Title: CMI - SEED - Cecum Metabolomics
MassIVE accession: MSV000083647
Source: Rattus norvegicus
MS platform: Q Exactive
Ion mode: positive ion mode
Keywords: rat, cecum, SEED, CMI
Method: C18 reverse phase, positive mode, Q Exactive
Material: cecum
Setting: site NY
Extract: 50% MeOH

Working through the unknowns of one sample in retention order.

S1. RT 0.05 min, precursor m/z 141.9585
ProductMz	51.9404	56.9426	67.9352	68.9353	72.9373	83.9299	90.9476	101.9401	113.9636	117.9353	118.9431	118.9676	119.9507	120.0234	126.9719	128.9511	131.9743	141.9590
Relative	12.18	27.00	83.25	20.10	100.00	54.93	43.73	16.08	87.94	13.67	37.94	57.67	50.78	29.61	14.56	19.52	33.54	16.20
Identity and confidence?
Reads as inorganic or metal-containing ion.

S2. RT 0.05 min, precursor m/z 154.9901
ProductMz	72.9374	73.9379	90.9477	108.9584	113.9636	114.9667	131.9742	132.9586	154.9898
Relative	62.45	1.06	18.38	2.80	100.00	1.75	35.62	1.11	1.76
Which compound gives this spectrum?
Reads as inorganic or metal-containing ion.

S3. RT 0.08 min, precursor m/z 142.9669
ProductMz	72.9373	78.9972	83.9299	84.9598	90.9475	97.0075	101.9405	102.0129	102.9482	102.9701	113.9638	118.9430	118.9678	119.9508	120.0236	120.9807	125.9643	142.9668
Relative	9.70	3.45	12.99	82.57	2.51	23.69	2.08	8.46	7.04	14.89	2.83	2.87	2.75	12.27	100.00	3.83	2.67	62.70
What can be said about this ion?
Reads as inorganic or metal-containing ion.

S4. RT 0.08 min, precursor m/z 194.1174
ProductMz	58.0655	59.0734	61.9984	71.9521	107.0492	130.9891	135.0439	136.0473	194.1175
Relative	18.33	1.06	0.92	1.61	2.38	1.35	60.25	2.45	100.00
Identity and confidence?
Tentatively (4-carboxyphenyl)methyl-trimethylazanium, C[N+](C)(C)Cc1ccc(C(=O)O)cc1 (C11H16NO2, [M]+).
Structure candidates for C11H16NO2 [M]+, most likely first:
- (4-carboxyphenyl)methyl-trimethylazanium, C[N+](C)(C)Cc1ccc(C(=O)O)cc1, p=58%
- (3-carboxyphenyl)methyl-trimethylazanium, C[N+](C)(C)Cc1cccc(C(=O)O)c1, p=6%
- other, p=36%
Fragment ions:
- 58.0655 C3H8N+
- 135.0439 C8H7O2+ (C3H9N lost)
- 194.1175 precursor

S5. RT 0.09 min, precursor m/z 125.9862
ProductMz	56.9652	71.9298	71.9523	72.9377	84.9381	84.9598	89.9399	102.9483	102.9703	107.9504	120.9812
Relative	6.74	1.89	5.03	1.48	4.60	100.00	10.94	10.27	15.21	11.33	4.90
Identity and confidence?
Reads as inorganic or metal-containing ion.

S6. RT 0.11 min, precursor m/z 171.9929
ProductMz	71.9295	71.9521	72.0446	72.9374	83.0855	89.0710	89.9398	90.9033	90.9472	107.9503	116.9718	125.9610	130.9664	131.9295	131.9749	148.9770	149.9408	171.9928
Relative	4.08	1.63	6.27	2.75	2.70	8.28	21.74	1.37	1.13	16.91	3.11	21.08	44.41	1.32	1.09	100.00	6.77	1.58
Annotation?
Reads as inorganic or metal-containing ion.

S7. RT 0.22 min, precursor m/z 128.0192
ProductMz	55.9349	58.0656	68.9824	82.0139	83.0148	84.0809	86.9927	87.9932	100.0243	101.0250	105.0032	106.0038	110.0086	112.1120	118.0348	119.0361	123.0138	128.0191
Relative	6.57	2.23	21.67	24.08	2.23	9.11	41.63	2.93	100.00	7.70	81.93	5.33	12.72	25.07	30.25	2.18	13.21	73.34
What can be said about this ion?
Reads as magnesium adduct ion (MgC3H6NO3+).

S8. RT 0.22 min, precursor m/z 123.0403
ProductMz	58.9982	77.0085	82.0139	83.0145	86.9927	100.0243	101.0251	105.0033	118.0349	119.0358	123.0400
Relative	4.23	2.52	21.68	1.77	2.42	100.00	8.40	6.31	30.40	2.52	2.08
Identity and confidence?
Reads as magnesium adduct ion (MgC4H7N2O+).

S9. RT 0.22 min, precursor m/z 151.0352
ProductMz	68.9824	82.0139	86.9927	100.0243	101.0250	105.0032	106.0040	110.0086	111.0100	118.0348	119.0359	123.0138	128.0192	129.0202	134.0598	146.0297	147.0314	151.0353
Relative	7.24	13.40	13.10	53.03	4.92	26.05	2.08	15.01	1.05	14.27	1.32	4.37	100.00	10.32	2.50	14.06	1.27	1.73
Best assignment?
Reads as magnesium adduct ion (MgC5H7N2O2+).

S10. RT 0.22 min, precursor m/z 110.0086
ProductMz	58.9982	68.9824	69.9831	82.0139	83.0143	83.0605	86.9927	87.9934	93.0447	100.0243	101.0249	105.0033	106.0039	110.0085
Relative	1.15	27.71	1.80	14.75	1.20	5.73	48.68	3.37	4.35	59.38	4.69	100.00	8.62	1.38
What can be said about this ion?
Reads as magnesium adduct ion (MgC3H4NO2+).

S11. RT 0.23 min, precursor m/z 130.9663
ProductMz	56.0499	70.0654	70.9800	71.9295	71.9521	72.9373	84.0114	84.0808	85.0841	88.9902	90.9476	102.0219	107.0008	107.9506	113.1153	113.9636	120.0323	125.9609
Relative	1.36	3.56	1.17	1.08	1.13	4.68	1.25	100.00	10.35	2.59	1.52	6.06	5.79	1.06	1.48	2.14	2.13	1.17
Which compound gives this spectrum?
Reads as iron adduct ion (FeC2H5NO2+). This scan alone may not settle the call.

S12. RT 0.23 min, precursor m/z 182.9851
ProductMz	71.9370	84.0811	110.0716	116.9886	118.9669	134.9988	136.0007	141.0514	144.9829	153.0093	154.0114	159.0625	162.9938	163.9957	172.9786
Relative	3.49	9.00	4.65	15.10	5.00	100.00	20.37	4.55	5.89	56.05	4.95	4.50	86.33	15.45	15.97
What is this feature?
Reads as inorganic or metal-containing ion. This scan alone may not settle the call.

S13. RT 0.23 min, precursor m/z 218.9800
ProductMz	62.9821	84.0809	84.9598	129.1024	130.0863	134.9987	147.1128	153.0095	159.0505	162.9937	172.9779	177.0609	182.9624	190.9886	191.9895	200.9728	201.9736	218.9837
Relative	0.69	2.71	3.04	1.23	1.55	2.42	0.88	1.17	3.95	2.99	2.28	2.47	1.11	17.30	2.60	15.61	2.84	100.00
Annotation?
Unknown.

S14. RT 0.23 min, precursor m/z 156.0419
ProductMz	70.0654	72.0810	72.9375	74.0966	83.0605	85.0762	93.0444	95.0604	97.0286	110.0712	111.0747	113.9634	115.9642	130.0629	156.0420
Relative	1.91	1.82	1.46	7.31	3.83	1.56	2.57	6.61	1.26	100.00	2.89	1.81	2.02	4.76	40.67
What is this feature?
Reads as inorganic or metal-containing ion. This scan alone may not settle the call.

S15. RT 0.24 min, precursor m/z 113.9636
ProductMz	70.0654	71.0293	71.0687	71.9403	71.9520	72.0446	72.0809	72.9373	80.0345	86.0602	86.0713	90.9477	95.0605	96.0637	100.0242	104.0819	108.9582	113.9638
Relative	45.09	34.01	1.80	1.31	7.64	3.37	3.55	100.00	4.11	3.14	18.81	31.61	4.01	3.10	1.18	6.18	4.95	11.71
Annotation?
Reads as iron adduct ion (FeC2H4NO+).

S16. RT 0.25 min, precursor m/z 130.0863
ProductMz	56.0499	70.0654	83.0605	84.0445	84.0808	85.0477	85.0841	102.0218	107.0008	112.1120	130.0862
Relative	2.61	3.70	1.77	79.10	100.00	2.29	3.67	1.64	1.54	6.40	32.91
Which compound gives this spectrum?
Tentatively Pipecolic acid, O=C(O)C1CCCCN1 (C6H11NO2, [M+H]+). Likely class: Carboxylic acids and derivatives.
Structure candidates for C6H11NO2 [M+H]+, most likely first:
- Pipecolic acid, O=C(O)C1CCCCN1, p=70%
- other, p=30%
Fragment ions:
- 84.0445 C4H6NO+ (C2H6O lost)
- 84.0808 C5H10N+ (CH2O2 lost)
- 130.0862 precursor

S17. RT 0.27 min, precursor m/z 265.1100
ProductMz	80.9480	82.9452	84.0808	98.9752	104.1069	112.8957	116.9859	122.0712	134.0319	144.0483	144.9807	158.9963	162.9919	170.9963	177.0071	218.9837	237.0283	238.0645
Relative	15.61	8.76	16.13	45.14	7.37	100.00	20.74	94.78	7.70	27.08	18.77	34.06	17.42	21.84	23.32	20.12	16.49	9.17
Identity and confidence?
Fragments with one fitting formula: 122.0712 C6H8N3+, 84.0808 C5H10N+. Possible markers: 84.0808 (lysine or pipecolate immonium).

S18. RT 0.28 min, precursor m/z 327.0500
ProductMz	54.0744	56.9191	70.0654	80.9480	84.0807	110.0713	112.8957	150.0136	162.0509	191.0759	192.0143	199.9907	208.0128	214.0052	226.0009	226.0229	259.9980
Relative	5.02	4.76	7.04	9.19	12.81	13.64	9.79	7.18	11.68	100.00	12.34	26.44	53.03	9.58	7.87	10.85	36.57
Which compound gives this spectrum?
Fragments with one fitting formula: 110.0713 C5H8N3+, 84.0807 C5H10N+, 70.0654 C4H8N+.

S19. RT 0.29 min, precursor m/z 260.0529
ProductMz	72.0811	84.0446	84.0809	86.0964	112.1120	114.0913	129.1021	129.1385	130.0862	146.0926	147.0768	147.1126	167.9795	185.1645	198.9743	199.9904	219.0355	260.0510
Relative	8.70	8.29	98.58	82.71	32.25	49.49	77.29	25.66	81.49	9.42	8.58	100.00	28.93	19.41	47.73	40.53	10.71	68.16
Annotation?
Fragments with one fitting formula: 84.0446 C4H6NO+, 72.0811 C4H10N+.

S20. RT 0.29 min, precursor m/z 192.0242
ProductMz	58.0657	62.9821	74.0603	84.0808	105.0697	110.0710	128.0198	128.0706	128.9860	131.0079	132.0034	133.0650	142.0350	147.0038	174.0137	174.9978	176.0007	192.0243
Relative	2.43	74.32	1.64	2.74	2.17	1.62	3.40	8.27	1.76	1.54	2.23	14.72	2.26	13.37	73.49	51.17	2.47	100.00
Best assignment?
Neutral losses: NH3 to 174.9978, H2O to 174.0137, CH3NO to 147.0038, C5H7NO3 to 62.9821.

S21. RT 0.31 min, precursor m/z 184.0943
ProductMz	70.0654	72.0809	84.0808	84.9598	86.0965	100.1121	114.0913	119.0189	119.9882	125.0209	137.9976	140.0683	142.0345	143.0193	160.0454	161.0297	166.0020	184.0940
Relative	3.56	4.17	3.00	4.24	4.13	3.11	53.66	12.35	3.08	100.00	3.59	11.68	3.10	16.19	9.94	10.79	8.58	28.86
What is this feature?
Tentatively Carnitine, C[N+](C)(C)CC(O)CC(=O)O (C7H15NO3, [M+Na]+).
Structure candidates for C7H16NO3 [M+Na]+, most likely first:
- Carnitine, C[N+](C)(C)CC(O)CC(=O)O, p=66%
- other, p=34%
Fragment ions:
- 72.0809 C4H10N+
- 86.0965 C5H12N+ (C2H3NaO3 lost)
- 114.0913 C6H12NO+ (CH3NaO2 lost)
- 125.0209 C4H6NaO3+ (C3H9N lost)
- 140.0683 C5H11NNaO2+ (C2H4O lost)
- 184.0940 precursor

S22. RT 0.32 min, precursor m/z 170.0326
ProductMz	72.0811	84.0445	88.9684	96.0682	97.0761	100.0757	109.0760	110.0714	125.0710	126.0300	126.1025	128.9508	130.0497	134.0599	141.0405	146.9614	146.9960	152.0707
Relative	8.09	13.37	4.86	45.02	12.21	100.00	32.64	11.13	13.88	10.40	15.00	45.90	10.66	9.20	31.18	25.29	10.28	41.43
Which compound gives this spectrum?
Reads as inorganic or metal-containing ion. This scan alone may not settle the call.

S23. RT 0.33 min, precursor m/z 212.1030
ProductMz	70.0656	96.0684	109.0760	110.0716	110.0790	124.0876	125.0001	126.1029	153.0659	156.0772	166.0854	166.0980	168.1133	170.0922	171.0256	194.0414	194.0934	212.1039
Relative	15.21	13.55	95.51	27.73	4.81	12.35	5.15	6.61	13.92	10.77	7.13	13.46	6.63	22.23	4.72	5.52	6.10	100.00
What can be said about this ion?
Tentatively N-Acetyl-3-methylhistidine, CC(=O)NC(Cc1cncn1C)C(=O)O (C9H13N3O3, [M+H]+).
Structure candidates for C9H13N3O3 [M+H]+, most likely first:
- N-Acetyl-3-methylhistidine, CC(=O)NC(Cc1cncn1C)C(=O)O, p=68%
- N-Acetyl-1-methyl-histidine, CC(=O)NC(Cc1cn(C)cn1)C(=O)O, p=7%
- other, p=25%
Fragment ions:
- 70.0656 C4H8N+
- 109.0760 C6H9N2+
- 110.0716 C5H8N3+
- 124.0876 C6H10N3+ (C3H4O3 lost)
- 126.1029 C6H12N3+ (C3H2O3 lost)
- 153.0659 C7H9N2O2+ (C2H5NO lost)
- 156.0772 C6H10N3O2+ (C3H4O lost)
- 166.0980 C8H12N3O+ (CH2O2 lost)
- 168.1133 C8H14N3O+ (CO2 lost)
- 170.0922 C7H12N3O2+ (C2H2O lost)
- 194.0934 C9H12N3O2+ (H2O lost)
- 212.1039 precursor

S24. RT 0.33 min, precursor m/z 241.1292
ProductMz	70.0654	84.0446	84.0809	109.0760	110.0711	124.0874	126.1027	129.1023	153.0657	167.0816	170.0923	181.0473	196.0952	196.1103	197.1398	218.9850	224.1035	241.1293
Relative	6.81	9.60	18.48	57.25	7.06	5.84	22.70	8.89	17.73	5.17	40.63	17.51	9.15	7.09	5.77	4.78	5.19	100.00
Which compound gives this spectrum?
Likely Anserine, Cn1cncc1CC(NC(=O)CCN)C(=O)O (C10H16N4O3, [M+H]+). Likely class: Peptidomimetics.
Structure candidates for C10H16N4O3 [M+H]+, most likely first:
- Anserine, Cn1cncc1CC(NC(=O)CCN)C(=O)O, p=76%
- Balenine, Cn1cnc(CC(NC(=O)CCN)C(=O)O)c1, p=4%
- other, p=20%
Fragment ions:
- 70.0654 C4H8N+
- 84.0446 C4H6NO+
- 84.0809 C5H10N+
- 109.0760 C6H9N2+
- 110.0711 C5H8N3+ histidine immonium
- 124.0874 C6H10N3+
- 126.1027 C6H12N3+
- 129.1023 C6H13N2O+
- 153.0657 C7H9N2O2+ (C3H8N2O lost)
- 167.0816 C8H11N2O2+ (C2H6N2O lost)
- 170.0923 C7H12N3O2+ (C3H5NO lost)
- 181.0473 C7H7N3O3+•
- 196.0952 C8H12N4O2+•
- 197.1398 C9H17N4O+ (CO2 lost)
- 224.1035 C10H14N3O3+ (NH3 lost)
- 241.1293 precursor

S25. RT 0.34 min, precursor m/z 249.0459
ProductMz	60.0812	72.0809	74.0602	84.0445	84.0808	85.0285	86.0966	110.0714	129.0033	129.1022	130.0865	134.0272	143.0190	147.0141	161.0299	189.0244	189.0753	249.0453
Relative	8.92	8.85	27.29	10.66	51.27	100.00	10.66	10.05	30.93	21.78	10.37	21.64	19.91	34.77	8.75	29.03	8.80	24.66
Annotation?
Tentative formulas, best first: C9H14ClN2O2S+, score 0.10. Neutral losses: C2H4O2 to 189.0244.
